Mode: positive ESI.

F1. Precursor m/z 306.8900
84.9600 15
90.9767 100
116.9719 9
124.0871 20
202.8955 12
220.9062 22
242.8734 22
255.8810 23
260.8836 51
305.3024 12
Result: Reads as inorganic or metal-containing ion. (p = 0.80). Eluted at 7.7 min.

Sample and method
Source: Mus musculus
Instrument: Q Exactive
Preparation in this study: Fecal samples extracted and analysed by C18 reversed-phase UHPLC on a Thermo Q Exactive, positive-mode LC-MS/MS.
Method: C18 RP UHPLC, Q Exactive, positive mode
Material: feces
Treatment: sleep disruption
Latitude and longitude as deposited: 42.06 N, 87.67 W
Medium: high-fat diet
Time: before sleep disruption
Strain: C57BL/6N
Project: ONR MouseStudy
